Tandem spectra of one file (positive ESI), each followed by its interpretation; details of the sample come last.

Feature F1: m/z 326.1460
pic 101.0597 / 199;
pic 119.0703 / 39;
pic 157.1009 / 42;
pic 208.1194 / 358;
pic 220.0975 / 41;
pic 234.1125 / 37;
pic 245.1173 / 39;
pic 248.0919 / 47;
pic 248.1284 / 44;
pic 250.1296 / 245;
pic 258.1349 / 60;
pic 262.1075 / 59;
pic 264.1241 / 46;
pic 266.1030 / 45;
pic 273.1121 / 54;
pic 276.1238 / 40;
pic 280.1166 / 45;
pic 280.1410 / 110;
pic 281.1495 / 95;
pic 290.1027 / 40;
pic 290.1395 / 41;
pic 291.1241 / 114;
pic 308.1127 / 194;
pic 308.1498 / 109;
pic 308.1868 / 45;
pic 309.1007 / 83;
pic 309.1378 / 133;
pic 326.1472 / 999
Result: Mass differences fit CH2O2 to 280.1410. Fragments with one fitting formula: 157.1009 C12H13+, 119.0703 C5H11O3+, 101.0597 C5H9O2+. Observed at 3.5 min.

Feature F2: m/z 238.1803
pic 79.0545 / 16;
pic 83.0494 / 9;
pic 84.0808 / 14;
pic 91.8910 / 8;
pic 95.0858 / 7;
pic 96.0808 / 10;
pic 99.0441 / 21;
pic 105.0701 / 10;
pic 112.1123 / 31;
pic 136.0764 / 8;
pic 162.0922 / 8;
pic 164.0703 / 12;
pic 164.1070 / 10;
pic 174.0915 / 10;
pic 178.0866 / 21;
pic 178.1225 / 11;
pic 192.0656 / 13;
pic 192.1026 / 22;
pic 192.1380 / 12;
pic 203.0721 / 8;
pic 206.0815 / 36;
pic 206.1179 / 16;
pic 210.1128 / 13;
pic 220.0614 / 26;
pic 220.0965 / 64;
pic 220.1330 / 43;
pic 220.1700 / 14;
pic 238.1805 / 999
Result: Tentative composition C14H24NO2+. Observed at 3.6 min.

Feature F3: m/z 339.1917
pic 95.0492 / 108 C6H7O+;
pic 105.0701 / 953 C8H9+;
pic 118.0500 / 197 C4H8NO3+;
pic 119.0857 / 75 C9H11+;
pic 131.0857 / 71 C10H11+;
pic 143.0856 / 93 C11H11+ (loss of C6H16N2O5);
pic 145.1014 / 574 C11H13+ (loss of C6H14N2O5);
pic 157.1008 / 127 C12H13+ (loss of C5H14N2O5);
pic 159.0807 / 113 C11H11O+ (loss of C6H16N2O4);
pic 159.1172 / 438 C12H15+ (loss of C5H12N2O5);
pic 169.1007 / 147 C13H13+ (loss of C4H14N2O5);
pic 173.0963 / 75 C12H13O+ (loss of C5H14N2O4);
pic 187.1120 / 809 C13H15O+ (loss of C4H12N2O4);
pic 204.1386 / 999 C13H18NO+ (loss of C4H9NO4);
pic 238.1071 / 89 C12H16NO4+ (loss of C5H11NO);
pic 248.1280 / 69 C14H18NO3+ (loss of C3H9NO2);
pic 277.1551 / 95 C15H21N2O3+ (loss of C2H6O2);
pic 279.1340 / 70 C14H19N2O4+ (loss of C3H8O);
pic 293.1486 / 74;
pic 294.1326 / 226;
pic 303.1283 / 82;
pic 304.1198 / 92;
pic 307.1309 / 112;
pic 321.1022 / 77;
pic 321.1425 / 295;
pic 322.1300 / 153;
pic 322.1653 / 143 C17H24NO5+ (loss of NH3);
pic 339.1933 / 907 precursor
Result: Tentative composition C17H27N2O5+. A better scan would help confirm this. Observed at 3.6 min.

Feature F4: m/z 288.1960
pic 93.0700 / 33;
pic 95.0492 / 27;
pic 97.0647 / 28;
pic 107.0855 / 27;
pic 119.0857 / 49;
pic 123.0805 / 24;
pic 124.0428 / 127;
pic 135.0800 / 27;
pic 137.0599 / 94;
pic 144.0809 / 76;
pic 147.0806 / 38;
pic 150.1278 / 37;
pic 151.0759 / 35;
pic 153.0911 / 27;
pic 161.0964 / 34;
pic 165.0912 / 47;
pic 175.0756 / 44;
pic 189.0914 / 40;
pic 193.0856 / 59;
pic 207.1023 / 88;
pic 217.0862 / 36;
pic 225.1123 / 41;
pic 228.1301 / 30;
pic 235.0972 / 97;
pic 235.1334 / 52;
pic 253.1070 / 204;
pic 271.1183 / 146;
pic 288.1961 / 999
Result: Tentative composition C18H26NO2+. The call may need more than this one scan. Observed at 3.7 min.

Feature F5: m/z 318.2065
pic 93.0702 / 32 C7H9+;
pic 95.0493 / 34 C6H7O+;
pic 109.0647 / 41 C7H9O+;
pic 139.0754 / 36 C8H11O2+ (loss of C11H17NO);
pic 151.0755 / 33 C9H11O2+ (loss of C10H17NO);
pic 155.0704 / 36 C8H11O3+ (loss of C11H17N);
pic 177.0911 / 48 C11H13O2+ (loss of C8H15NO);
pic 191.0700 / 35 C11H11O3+ (loss of C8H17N);
pic 191.1069 / 56 C12H15O2+ (loss of C7H13NO);
pic 195.1016 / 34 C11H15O3+ (loss of C8H13N);
pic 205.0865 / 52 C12H13O3+ (loss of C7H15N);
pic 209.0808 / 54;
pic 209.1176 / 35 C12H17O3+ (loss of C7H11N);
pic 219.1016 / 77 C13H15O3+ (loss of C6H13N);
pic 223.0979 / 57;
pic 237.0761 / 42;
pic 237.1123 / 98;
pic 241.1061 / 37;
pic 245.1778 / 119 C16H23NO+•;
pic 247.0968 / 44;
pic 255.0862 / 36;
pic 255.1239 / 73;
pic 265.1075 / 123;
pic 265.1421 / 33;
pic 283.0819 / 60;
pic 283.1174 / 178;
pic 301.1279 / 67;
pic 318.2069 / 999 precursor
Result: The ion is C19H28NO3+. A better scan would help confirm this. Observed at 3.8 min.

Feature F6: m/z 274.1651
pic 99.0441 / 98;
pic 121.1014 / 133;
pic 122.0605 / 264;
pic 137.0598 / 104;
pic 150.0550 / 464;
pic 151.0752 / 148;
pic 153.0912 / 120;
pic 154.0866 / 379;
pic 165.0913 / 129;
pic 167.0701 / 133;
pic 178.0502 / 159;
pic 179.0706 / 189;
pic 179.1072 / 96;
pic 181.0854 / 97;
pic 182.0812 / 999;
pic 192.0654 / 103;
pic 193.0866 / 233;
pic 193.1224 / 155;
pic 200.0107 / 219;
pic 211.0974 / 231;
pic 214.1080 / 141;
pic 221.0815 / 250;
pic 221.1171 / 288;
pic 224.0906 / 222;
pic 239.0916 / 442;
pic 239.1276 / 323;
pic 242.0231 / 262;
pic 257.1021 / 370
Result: Tentative composition C13H24NO5+. Observed at 3.8 min.

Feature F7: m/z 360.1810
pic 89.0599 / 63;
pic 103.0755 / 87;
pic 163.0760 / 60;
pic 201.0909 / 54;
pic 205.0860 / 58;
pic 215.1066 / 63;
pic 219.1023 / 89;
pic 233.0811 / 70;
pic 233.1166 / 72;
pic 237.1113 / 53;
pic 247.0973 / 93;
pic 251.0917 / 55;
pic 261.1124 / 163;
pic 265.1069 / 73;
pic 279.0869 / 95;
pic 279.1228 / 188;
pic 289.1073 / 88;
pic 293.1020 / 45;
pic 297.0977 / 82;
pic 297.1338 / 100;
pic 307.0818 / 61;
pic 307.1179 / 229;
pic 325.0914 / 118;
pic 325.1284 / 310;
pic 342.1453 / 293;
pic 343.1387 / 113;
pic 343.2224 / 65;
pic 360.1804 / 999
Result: Fragments with one fitting formula: 103.0755 C5H11O2+, 89.0599 C4H9O2+. Possible markers: 89.0599 (polyethylene glycol unit). Observed at 3.9 min.

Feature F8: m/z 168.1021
pic 84.0810 / 29 C5H10N+ (loss of C4H4O2);
pic 84.9598 / 170;
pic 85.9631 / 52;
pic 89.0596 / 67;
pic 94.0650 / 49 C6H8N+ (loss of C3H6O2);
pic 95.0854 / 36 C7H11+ (loss of C2H3NO2);
pic 96.0514 / 24;
pic 100.0393 / 27 C4H6NO2+ (loss of C5H8);
pic 102.9702 / 39;
pic 108.0450 / 27 C6H6NO+ (loss of C3H8O);
pic 109.0650 / 29 C7H9O+ (loss of C2H5NO);
pic 122.0600 / 42 C7H8NO+ (loss of C2H6O);
pic 126.0548 / 43 C6H8NO2+ (loss of C3H6);
pic 126.0915 / 66 C7H12NO+ (loss of C2H2O);
pic 136.0391 / 62;
pic 136.0757 / 36 C8H10NO+ (loss of CH4O);
pic 140.1068 / 89 C8H14NO+ (loss of CO);
pic 150.0556 / 67;
pic 150.0912 / 162 C9H12NO+ (loss of H2O);
pic 161.1885 / 27;
pic 168.1020 / 999 precursor
Result: Likely formula C9H13NO2 ([M+H]+, ion C9H14NO2+). Observed at 3.9 min.

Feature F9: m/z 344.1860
pic 148.1122 / 586 C10H14N+ (loss of C10H12O4);
pic 203.1074 / 27 C13H15O2+ (loss of C7H11NO2);
pic 217.0869 / 25 C13H13O3+ (loss of C7H13NO);
pic 217.1237 / 26;
pic 235.0961 / 31 C13H15O4+ (loss of C7H11N);
pic 243.1018 / 27 C15H15O3+ (loss of C5H11NO);
pic 245.1168 / 39 C15H17O3+ (loss of C5H9NO);
pic 263.0919 / 42;
pic 263.1280 / 53 C15H19O4+ (loss of C5H7N);
pic 273.1126 / 24 C16H17O4+ (loss of C4H9N);
pic 281.1023 / 50;
pic 281.1385 / 34;
pic 291.0865 / 35;
pic 291.1227 / 62;
pic 309.0974 / 72;
pic 309.1336 / 108;
pic 327.1077 / 37;
pic 327.1439 / 68;
pic 344.1861 / 999 precursor
Result: Tentative composition C20H26NO4+. Observed at 4.0 min.

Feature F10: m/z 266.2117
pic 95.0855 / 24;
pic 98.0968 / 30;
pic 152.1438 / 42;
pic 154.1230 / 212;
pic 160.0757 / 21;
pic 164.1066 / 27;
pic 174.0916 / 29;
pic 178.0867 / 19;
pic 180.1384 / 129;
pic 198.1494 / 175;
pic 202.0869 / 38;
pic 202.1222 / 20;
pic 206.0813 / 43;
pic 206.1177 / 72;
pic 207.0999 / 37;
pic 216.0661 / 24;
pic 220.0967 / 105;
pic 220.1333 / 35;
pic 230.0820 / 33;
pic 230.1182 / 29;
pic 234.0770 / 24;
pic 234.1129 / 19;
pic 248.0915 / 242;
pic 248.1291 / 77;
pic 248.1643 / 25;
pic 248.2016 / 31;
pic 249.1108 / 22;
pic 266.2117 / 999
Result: The ion is C16H28NO2+. Observed at 4.0 min.

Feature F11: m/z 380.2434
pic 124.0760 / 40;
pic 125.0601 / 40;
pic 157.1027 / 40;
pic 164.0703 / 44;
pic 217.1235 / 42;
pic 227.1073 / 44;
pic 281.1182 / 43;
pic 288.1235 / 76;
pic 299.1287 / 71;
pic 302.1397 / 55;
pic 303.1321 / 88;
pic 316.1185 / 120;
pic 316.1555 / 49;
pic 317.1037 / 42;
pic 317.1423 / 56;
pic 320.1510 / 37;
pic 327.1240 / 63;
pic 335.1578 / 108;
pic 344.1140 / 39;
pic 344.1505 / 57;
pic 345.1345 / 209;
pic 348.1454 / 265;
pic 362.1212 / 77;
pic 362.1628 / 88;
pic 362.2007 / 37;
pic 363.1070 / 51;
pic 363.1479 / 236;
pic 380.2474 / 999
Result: Reads as calcium adduct ion (CaC16H37N4O2Na+). Observed at 4.2 min.

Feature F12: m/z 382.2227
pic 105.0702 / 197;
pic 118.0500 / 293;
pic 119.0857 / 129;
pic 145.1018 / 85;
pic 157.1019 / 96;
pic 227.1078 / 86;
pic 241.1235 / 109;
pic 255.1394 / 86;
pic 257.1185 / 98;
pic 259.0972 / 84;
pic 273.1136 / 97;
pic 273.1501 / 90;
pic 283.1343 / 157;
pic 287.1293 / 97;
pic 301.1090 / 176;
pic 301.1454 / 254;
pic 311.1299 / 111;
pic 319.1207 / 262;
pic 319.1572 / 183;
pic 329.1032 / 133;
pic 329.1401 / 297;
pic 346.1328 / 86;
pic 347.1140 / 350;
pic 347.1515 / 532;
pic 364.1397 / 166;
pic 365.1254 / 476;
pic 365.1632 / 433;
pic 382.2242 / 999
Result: Fragments with one fitting formula: 145.1018 C11H13+, 119.0857 C9H11+, 118.0500 C4H8NO3+, 105.0702 C8H9+. Observed at 4.3 min.

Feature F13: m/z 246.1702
pic 95.0855 / 110 C7H11+ (loss of C5H13NO4);
pic 99.0440 / 120 C5H7O2+ (loss of C7H17NO2);
pic 105.0703 / 152 C8H9+ (loss of C4H15NO4);
pic 107.0856 / 130 C8H11+ (loss of C4H13NO4);
pic 109.0649 / 181 C7H9O+ (loss of C5H15NO3);
pic 109.1012 / 200 C8H13+ (loss of C4H11NO4);
pic 123.0804 / 162 C8H11O+ (loss of C4H13NO3);
pic 125.0596 / 103 C7H9O2+ (loss of C5H15NO2);
pic 127.0755 / 221 C7H11O2+ (loss of C5H13NO2);
pic 133.0649 / 138 C9H9O+ (loss of C3H15NO3);
pic 137.0596 / 130;
pic 141.0911 / 116 C8H13O2+ (loss of C4H11NO2);
pic 151.0755 / 248 C9H11O2+ (loss of C3H13NO2);
pic 151.1119 / 122 C10H15O+ (loss of C2H9NO3);
pic 154.0865 / 203;
pic 155.0708 / 125;
pic 165.0912 / 430 C10H13O2+ (loss of C2H11NO2);
pic 169.0863 / 999 C9H13O3+ (loss of C3H11NO);
pic 179.0702 / 505;
pic 183.1020 / 769 C10H15O3+ (loss of C2H9NO);
pic 193.0863 / 444;
pic 193.1229 / 181 C12H17O2+ (loss of 2 H2O + NH3);
pic 197.0814 / 200;
pic 211.0967 / 668;
pic 211.1329 / 381 C12H19O3+ (loss of H2O + NH3);
pic 228.0660 / 231;
pic 229.1076 / 867;
pic 229.1438 / 201 C12H21O4+ (loss of NH3)
Result: Likely formula C12H20O4 ([M+NH4]+, ion C12H24NO4+). Observed at 4.3 min.

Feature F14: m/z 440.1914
pic 211.1117 / 171 C15H15O+;
pic 227.1057 / 181;
pic 253.1228 / 175;
pic 267.1378 / 177 C18H19O2+ (loss of C3H11NO7);
pic 271.1330 / 226 C17H19O3+ (loss of C4H11NO6);
pic 285.1123 / 179;
pic 295.1321 / 243;
pic 299.1277 / 259 C18H19O4+ (loss of C3H11NO5);
pic 313.1068 / 232 C18H17O5+ (loss of C3H13NO4);
pic 313.1438 / 265 C19H21O4+ (loss of C2H9NO5);
pic 317.1395 / 184 C18H21O5+ (loss of C3H9NO4);
pic 327.1227 / 208 C19H19O5+ (loss of C2H11NO4);
pic 331.1169 / 162;
pic 341.1015 / 215 C19H17O6+ (loss of C2H13NO3);
pic 341.1389 / 461 C20H21O5+ (loss of CH9NO4);
pic 345.1343 / 270 C19H21O6+ (loss of C2H9NO3);
pic 359.1115 / 289;
pic 359.1495 / 596 C20H23O6+ (loss of CH7NO3);
pic 369.1339 / 303 C21H21O6+ (loss of H9NO3);
pic 377.1185 / 388;
pic 377.1640 / 364;
pic 387.1057 / 162;
pic 387.1442 / 601 C21H23O7+ (loss of 2 H2O + NH3);
pic 387.1826 / 161;
pic 405.1165 / 610;
pic 405.1609 / 999;
pic 423.1239 / 297;
pic 423.1742 / 602
Result: Likely formula C21H26O9 ([M+NH4]+, ion C21H30NO9+). Observed at 4.4 min.

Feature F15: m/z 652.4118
pic 87.0440 / 160 C4H7O2+;
pic 89.0598 / 999 C4H9O2+;
pic 91.8908 / 48;
pic 131.0701 / 53 C6H11O3+;
pic 133.0860 / 817 C6H13O3+;
pic 167.0723 / 46;
pic 177.1122 / 153 C8H17O4+;
pic 425.7574 / 53;
pic 549.2924 / 48;
pic 552.4149 / 50
Result: Likely HO-PEG14-OH, OCCOCCOCCOCCOCCOCCOCCOCCOCCOCCOCCOCCOCCOCCO (C28H58O15, [M+NH4]+). Class: Organooxygen compounds. Observed at 4.6 min.
Ranked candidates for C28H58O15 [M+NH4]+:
HO-PEG14-OH, OCCOCCOCCOCCOCCOCCOCCOCCOCCOCCOCCOCCOCCOCCO: 85%
none of these: 15%

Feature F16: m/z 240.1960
pic 86.0602 / 43 C4H8NO+ (loss of C10H18O);
pic 87.0443 / 98 C4H7O2+ (loss of C10H19N);
pic 93.0700 / 20 C7H9+ (loss of C7H17NO2);
pic 95.0856 / 18 C7H11+ (loss of C7H15NO2);
pic 98.0603 / 27 C5H8NO+ (loss of C9H18O);
pic 104.0707 / 348 C4H10NO2+ (loss of C10H16);
pic 109.1011 / 18 C8H13+ (loss of C6H13NO2);
pic 116.0707 / 34 C5H10NO2+ (loss of C9H16);
pic 121.1013 / 19 C9H13+ (loss of C5H13NO2);
pic 170.1181 / 35 C9H16NO2+ (loss of C5H10);
pic 172.1334 / 215 C9H18NO2+ (loss of C5H8);
pic 180.1010 / 32;
pic 195.1013 / 17;
pic 205.0863 / 22;
pic 208.0978 / 15;
pic 222.1153 / 21;
pic 222.1492 / 17;
pic 223.0973 / 45;
pic 223.1335 / 21;
pic 240.1961 / 999 precursor
Result: Likely formula C14H25NO2 ([M+H]+, ion C14H26NO2+). Observed at 4.6 min.
Ranked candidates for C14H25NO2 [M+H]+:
CC(C)=CCN(CC=C(C)C)CCCC(=O)O (in silico): 11%
none of these: 89%

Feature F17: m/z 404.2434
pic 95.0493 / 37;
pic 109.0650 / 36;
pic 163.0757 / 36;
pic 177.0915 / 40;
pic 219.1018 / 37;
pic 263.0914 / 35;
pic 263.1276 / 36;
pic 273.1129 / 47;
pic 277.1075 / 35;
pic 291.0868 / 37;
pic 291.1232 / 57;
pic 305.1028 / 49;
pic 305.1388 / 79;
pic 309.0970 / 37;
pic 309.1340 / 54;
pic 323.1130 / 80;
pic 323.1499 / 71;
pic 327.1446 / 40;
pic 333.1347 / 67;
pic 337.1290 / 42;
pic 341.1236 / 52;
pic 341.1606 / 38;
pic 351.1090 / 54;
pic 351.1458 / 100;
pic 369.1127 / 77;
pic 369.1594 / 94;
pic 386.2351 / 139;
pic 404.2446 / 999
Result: Fragments with one fitting formula: 109.0650 C7H9O+, 95.0493 C6H7O+. Observed at 4.8 min.

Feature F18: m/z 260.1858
pic 88.0758 / 226 C4H10NO+ (loss of C9H16O3);
pic 95.0856 / 189 C7H11+ (loss of C6H15NO4);
pic 99.0442 / 259 C5H7O2+ (loss of C8H19NO2);
pic 106.0863 / 320 C4H12NO2+ (loss of C9H14O2);
pic 107.0856 / 377 C8H11+ (loss of C5H15NO4);
pic 109.0052 / 198;
pic 109.0651 / 186 C7H9O+ (loss of C6H17NO3);
pic 109.1011 / 273 C8H13+ (loss of C5H13NO4);
pic 111.0804 / 235 C7H11O+ (loss of C6H15NO3);
pic 113.0600 / 609 C6H9O2+ (loss of C7H17NO2);
pic 137.0961 / 228 C9H13O+ (loss of C4H13NO3);
pic 147.0804 / 320 C10H11O+ (loss of C3H15NO3);
pic 151.0756 / 233;
pic 152.1069 / 298;
pic 155.1064 / 522 C9H15O2+ (loss of C4H11NO2);
pic 165.0912 / 668 C10H13O2+ (loss of C3H13NO2);
pic 175.0753 / 277;
pic 179.1073 / 615 C11H15O2+ (loss of C2H11NO2);
pic 183.1023 / 427 C10H15O3+ (loss of C3H11NO);
pic 193.0861 / 271;
pic 197.1175 / 414 C11H17O3+ (loss of C2H9NO);
pic 207.1024 / 505;
pic 211.0967 / 265;
pic 225.1126 / 759;
pic 225.1488 / 205 C13H21O3+ (loss of H2O + NH3);
pic 242.0959 / 999;
pic 242.1390 / 248;
pic 243.1237 / 547
Result: Tentative composition C13H26NO4+. Observed at 4.9 min.

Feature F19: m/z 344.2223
pic 137.0961 / 22 C9H13O+;
pic 162.1278 / 52 C11H16N+ (loss of C10H14O3);
pic 164.1434 / 23 C11H18N+ (loss of C10H12O3);
pic 176.1436 / 40 C12H18N+ (loss of C9H12O3);
pic 177.1513 / 172 C12H19N+•;
pic 202.1591 / 162 C14H20N+ (loss of C7H10O3);
pic 214.1590 / 22 C15H20N+ (loss of C6H10O3);
pic 229.1826 / 29;
pic 256.2064 / 18 C18H26N+ (loss of C3H4O3);
pic 282.2216 / 34 C20H28N+ (loss of CH2O3);
pic 300.2325 / 443 C20H30NO+ (loss of CO2);
pic 309.1331 / 25;
pic 344.2224 / 999 precursor
Result: Likely formula C21H29NO3 ([M+H]+, ion C21H30NO3+). Class: Pyridines and derivatives. Observed at 4.9 min.
Ranked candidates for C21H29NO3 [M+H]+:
CCc1cc(CCC2(C3CCCC3)CC(=O)CC(=O)O2)cc(CC)n1: 30%
none of these: 70%

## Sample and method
Source given for the study: Ocean Environmental Samples
Mass spectrometer: Q Exactive
Method: Q Exactive LC-MS
Dataset: 220420 PlumesBlooms EnvMetabOrbi
